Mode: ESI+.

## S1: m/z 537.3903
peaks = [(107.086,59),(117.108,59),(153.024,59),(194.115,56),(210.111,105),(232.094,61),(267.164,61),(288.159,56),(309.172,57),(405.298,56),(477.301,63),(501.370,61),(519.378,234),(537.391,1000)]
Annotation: Best ion formula, uncertain: C30H53N2O6+. tR 20.1 min.

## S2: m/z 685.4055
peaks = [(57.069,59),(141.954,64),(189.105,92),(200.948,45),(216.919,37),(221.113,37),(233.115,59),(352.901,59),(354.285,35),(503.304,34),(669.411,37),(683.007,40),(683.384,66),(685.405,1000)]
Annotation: Fragments with one fitting formula: 57.069 C4H9+. tR 20.5 min.

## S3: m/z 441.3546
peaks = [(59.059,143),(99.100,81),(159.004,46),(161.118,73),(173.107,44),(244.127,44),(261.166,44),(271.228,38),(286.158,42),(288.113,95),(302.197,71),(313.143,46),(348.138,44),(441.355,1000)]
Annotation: Fragments with one fitting formula: 173.107 C11H13N2+, 161.118 C8H17O3+. tR 21.1 min.

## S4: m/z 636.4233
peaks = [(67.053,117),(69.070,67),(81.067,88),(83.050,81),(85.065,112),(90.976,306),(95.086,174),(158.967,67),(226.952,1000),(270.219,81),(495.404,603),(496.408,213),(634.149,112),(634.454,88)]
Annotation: Best ion formula, uncertain: C32H63NO9P+. Much of the strong signal is not assigned to this ion. tR 20.9 min.

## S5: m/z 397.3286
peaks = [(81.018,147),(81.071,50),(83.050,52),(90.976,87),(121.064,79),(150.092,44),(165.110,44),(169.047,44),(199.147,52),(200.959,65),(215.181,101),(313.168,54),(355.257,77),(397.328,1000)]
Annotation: Fragments with one fitting formula: 150.092 C9H12NO+, 83.050 C5H7O+. tR 21.1 min.

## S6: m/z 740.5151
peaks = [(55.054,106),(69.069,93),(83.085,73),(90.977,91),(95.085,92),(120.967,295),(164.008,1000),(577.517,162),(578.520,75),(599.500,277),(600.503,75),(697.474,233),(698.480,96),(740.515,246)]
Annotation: Fragments with one fitting formula: 83.085 C6H11+, 69.069 C5H9+, 55.054 C4H7+. tR 27.4 min.

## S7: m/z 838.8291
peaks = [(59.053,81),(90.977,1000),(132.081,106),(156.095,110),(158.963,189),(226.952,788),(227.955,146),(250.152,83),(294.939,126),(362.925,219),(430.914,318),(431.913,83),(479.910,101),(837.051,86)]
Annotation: Fragments with one fitting formula: 132.081 C9H10N+. tR 25.5 min.

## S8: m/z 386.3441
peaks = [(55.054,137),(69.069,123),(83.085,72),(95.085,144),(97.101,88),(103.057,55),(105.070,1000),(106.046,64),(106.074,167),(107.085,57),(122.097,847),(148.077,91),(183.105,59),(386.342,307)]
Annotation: Likely formula C26H43NO ([M+H]+, ion C26H44NO+). Confidence 0.90. tR 21.0 min.
Fragment ions: 55.054 C4H7+ | 69.069 C5H9+ | 83.085 C6H11+ | 95.085 C7H11+ | 97.101 C7H13+ | 105.070 C8H9+ | 107.085 C8H11+ | 122.097 C8H12N+ | 148.077 C9H10NO+ | 386.342 precursor

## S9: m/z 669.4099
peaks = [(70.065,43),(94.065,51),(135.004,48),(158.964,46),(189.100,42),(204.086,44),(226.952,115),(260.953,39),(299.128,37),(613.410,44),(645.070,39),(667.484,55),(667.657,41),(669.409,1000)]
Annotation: Fragments with one fitting formula: 94.065 C6H8N+, 70.065 C4H8N+. tR 22.0 min.

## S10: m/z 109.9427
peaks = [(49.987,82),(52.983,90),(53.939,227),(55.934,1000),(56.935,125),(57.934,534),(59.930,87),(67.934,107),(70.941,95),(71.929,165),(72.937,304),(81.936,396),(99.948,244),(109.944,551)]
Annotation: Reads as inorganic or metal-containing ion. Confidence 0.80. tR 27.9 min.

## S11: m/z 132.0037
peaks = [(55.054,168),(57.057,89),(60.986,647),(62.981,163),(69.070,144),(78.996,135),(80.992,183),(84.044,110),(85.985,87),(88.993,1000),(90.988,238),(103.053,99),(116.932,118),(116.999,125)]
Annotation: No confident match or formula. tR 28.8 min.

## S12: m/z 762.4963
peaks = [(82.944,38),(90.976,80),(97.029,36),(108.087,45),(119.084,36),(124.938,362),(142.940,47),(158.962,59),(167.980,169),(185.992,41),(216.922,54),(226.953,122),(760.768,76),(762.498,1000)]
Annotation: Fragments with one fitting formula: 97.029 C5H5O2+. tR 21.8 min.

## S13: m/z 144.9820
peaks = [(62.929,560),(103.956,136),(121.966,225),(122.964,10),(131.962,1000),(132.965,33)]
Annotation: Reads as inorganic or metal-containing ion. Confidence 0.80. tR 23.2 min.

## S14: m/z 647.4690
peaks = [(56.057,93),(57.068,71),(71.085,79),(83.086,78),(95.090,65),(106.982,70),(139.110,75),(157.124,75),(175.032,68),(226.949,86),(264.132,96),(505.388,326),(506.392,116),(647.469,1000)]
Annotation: Fragments with one fitting formula: 83.086 C6H11+, 71.085 C5H11+. tR 20.3 min.

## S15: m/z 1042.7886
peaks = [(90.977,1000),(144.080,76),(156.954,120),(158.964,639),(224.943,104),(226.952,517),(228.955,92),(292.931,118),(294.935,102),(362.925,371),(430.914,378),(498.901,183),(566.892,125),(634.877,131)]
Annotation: Probably not a sample metabolite as such: salt cluster ion, C12H19O31P2Na14+. A better scan would help confirm this. Confidence 0.83. tR 23.4 min.

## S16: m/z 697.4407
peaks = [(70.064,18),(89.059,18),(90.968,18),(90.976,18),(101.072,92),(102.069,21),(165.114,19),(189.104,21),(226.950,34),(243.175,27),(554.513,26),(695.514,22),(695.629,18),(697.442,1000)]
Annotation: Fragments with one fitting formula: 101.072 C4H9N2O+, 89.059 C4H9O2+. tR 21.3 min.

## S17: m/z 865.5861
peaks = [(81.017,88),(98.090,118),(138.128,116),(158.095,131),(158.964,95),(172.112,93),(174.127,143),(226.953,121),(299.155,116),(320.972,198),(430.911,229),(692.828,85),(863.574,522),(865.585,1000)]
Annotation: Fragments with one fitting formula: 172.112 C12H14N+, 138.128 C9H16N+. tR 23.8 min.

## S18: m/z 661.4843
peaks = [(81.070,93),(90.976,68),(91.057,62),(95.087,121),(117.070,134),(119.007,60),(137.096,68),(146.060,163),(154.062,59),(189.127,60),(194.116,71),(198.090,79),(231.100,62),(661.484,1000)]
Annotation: Fragments with one fitting formula: 117.070 C9H9+, 81.070 C6H9+. tR 20.1 min.

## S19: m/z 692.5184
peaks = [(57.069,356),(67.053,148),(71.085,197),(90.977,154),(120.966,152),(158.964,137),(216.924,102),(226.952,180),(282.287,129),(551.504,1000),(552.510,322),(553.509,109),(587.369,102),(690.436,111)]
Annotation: Fragments with one fitting formula: 71.085 C5H11+, 57.069 C4H9+. tR 21.1 min.

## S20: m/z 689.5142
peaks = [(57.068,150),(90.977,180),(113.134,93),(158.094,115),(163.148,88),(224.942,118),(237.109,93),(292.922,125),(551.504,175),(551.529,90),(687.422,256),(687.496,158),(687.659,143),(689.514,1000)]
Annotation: Fragments with one fitting formula: 163.148 C12H19+. tR 21.4 min.

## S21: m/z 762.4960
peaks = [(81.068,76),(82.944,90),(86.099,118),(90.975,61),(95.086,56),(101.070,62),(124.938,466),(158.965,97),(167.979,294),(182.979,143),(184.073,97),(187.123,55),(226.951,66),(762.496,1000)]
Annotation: Fragments with one fitting formula: 95.086 C7H11+. tR 20.7 min.

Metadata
Organism: Pseudomonas aeruginosa
Mass spectrometer: timsTOF Pro
Strain: isolate F2059
Material: bacterial cell pellet
Medium: LB medium
Method: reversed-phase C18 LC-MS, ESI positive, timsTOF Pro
Time: grown to OD600 about 2
Extract: methanol
Study: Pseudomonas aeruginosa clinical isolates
Keywords: Pseudomonas aeruginosa
